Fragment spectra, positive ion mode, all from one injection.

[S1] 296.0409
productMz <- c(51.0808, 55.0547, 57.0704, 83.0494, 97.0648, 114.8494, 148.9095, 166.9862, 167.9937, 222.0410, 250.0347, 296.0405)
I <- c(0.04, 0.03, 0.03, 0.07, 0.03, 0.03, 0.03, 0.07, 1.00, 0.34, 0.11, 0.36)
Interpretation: C13H14NO3S2+; most likely C13H13NO3S2 as [M+H]+. No structure assigned. Class: Benzothiazoles. RT 4.7 min.

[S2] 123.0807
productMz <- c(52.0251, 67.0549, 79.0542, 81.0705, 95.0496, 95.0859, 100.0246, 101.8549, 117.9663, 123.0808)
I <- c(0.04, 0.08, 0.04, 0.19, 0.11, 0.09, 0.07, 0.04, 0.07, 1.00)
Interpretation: C8H11O+; most likely C8H10O as [M+H]+. No structure assigned. RT 4.8 min.
Possible structures for C8H10O [M+H]+ (probability): 4-Ethylphenol, CCc1ccc(O)cc1 0.27; 2-Ethylphenol, CCc1ccccc1O 0.05; 3-Ethylphenol, CCc1cccc(O)c1 0.05; none of these 0.63

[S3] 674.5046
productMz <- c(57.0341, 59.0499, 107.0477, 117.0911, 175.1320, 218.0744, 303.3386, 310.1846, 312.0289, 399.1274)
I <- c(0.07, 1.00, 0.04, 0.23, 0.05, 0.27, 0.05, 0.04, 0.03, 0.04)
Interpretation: [M+NH4]+ of C33H68O12, probably PPG (11), CC(O)COC(C)COC(C)COC(C)COC(C)COC(C)COC(C)COC(C)COC(C)COC(C)COC(C)CO. Class: Organooxygen compounds. This scan alone may not settle the call. RT 4.9 min.
Possible structures for C33H68O12 [M+NH4]+ (probability): PPG (11), CC(O)COC(C)COC(C)COC(C)COC(C)COC(C)COC(C)COC(C)COC(C)COC(C)COC(C)CO 0.88; none of these 0.12

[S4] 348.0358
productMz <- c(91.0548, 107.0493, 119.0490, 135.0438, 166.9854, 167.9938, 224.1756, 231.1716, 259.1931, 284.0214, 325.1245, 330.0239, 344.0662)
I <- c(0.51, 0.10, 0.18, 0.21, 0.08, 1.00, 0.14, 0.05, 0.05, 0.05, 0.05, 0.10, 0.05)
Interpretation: Candidate ion formulas, none certain: C16H14NO4S2+ (53% of fragment height). Small ions: 119.0490 C8H7O+, 107.0493 C7H7O+, 91.0548 C7H7+. Commonly read as 91.0548 (benzyl or tropylium), though other structures fit. RT 5.1 min.

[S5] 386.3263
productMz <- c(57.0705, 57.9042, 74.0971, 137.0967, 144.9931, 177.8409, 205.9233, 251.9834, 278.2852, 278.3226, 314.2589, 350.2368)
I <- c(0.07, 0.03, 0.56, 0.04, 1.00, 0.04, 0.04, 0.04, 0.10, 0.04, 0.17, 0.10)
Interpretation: Tentative composition C22H44NO4+. RT 5.1 min.

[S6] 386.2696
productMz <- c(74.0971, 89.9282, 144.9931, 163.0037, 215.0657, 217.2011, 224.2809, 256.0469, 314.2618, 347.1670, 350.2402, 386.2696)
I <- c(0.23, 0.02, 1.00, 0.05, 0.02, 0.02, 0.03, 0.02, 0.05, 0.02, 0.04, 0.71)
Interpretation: Tentative composition C19H41NNaO3S+. Another ion of the same compound would help confirm this. RT 5.1 min.

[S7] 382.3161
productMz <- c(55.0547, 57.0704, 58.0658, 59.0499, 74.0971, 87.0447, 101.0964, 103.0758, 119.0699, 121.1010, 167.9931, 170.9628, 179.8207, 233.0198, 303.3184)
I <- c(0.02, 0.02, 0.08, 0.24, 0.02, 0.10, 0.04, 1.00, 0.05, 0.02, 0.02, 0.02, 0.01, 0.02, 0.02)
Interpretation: Tentative composition C19H44NO6+. RT 5.2 min.
Possible structures for C19H40O6 [M+NH4]+ (probability): CCCCCCCCOCCOCCOCCOCCOCCOC 0.40; none of these 0.60

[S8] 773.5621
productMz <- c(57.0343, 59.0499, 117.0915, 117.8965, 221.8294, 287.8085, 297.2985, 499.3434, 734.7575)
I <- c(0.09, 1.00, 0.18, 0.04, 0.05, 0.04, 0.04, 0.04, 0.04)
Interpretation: [M+H]+ of C39H80O14, probably CC(O)COC(C)COC(C)COC(C)COC(C)COC(C)COC(C)COC(C)COC(C)COC(C)COC(C)COC(C)COC(C)CO. Class: Organooxygen compounds. RT 5.4 min.
Possible structures for C39H80O14 [M+H]+ (probability): CC(O)COC(C)COC(C)COC(C)COC(C)COC(C)COC(C)COC(C)COC(C)COC(C)COC(C)COC(C)COC(C)CO 0.76; none of these 0.24

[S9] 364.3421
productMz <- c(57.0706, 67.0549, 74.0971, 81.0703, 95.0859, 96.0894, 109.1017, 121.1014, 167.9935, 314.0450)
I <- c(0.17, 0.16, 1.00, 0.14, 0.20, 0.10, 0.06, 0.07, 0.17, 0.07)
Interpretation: Small ions: 121.1014 C9H13+, 109.1017 C8H13+, 95.0859 C7H11+, 81.0703 C6H9+, 74.0971 C4H12N+, 67.0549 C5H7+. RT 5.6 min.

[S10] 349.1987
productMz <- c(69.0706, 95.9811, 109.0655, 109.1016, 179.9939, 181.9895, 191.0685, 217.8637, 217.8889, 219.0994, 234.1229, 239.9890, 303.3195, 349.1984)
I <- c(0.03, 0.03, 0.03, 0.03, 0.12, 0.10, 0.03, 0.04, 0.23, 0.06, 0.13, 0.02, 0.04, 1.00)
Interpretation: Ion formula C18H30NaO5+; adduct and structure open. Another ion of the same compound would help confirm this. RT 5.7 min.

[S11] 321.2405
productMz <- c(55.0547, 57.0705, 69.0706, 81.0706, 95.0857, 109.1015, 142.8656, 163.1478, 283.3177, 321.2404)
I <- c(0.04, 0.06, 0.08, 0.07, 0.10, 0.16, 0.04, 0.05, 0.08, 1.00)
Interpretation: Tentative composition C18H34NaO3+. RT 5.7 min.
Possible structures for C18H34O3 [M+Na]+ (probability): FA 18:1+1O, CCCCCCCCC1OC1CCCCCCCC(=O)O 0.30; 12-Oxooctadecanoic acid, CCCCCCC(=O)CCCCCCCCCCC(=O)O 0.04; none of these 0.66

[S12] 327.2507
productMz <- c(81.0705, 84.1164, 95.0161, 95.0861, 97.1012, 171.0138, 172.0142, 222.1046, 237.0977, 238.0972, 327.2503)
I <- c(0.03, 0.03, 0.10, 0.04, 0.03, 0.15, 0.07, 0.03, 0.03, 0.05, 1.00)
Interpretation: Small ions: 97.1012 C7H13+, 95.0861 C7H11+, 81.0705 C6H9+. RT 5.8 min.

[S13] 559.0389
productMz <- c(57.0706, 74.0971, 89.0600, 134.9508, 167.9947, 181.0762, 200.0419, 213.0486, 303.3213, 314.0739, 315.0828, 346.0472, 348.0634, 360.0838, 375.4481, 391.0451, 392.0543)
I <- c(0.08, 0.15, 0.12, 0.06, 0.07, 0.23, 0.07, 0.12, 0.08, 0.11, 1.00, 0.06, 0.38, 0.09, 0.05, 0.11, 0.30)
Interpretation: Small ions: 89.0600 C4H9O2+, 74.0971 C4H12N+. RT 5.9 min.

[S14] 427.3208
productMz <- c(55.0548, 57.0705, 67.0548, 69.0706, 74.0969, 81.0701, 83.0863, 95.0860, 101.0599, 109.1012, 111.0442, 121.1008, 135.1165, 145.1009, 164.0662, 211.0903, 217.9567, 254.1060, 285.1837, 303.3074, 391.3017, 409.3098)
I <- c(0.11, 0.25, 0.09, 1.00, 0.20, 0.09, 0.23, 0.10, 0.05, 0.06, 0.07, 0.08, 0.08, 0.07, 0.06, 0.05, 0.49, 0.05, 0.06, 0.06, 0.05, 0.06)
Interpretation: C28H43O3+; most likely C28H42O3 as [M+H]+. No structure assigned. RT 6.1 min.
Possible structures for C28H42O3 [M+H]+ (probability): 5,8-Epidioxyergosta-6,9(11),22-trien-3-ol, CC(C)C(C)C=CC(C)C1CCC2C34C=CC5(CC(O)CCC5(C)C3=CCC12C)OO4 0.25; none of these 0.75

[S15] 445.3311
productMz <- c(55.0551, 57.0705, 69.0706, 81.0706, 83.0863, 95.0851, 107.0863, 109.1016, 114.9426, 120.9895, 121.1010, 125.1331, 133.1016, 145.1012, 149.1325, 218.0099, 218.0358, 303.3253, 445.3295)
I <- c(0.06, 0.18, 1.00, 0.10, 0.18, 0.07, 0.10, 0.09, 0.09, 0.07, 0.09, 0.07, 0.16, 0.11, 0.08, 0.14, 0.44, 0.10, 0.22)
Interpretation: C28H45O4+; most likely C28H44O4 as [M+H]+. No structure assigned. RT 6.1 min.
Possible structures for C28H44O4 [M+H]+ (probability): CC(C)C(C)C=CC(C)C1CCC2C1(C)CCC1C23OOC2(C=C3O)CC(O)CCC12C 0.06; CC(C)C(C)C=CC(C)C1CCC2C3=CC(O)C45CC(O)CCC4(C)C3(CCC21C)OO5 0.04; CC(C)C(C)C=CC(C)C1CCC2C1(C)CCC1C23OOC2(CC(O)CCC12C)C1OC13 0.03; none of these 0.87

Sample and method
The study covers: Botrytis cinerea, Bacillus subtilis
MS platform: Q Exactive HF
Study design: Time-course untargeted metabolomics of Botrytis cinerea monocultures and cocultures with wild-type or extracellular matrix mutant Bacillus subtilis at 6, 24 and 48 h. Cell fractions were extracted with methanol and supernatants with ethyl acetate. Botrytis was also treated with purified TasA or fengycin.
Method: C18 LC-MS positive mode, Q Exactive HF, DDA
Project: Botrytis-Bacillus - Interaction
Tags: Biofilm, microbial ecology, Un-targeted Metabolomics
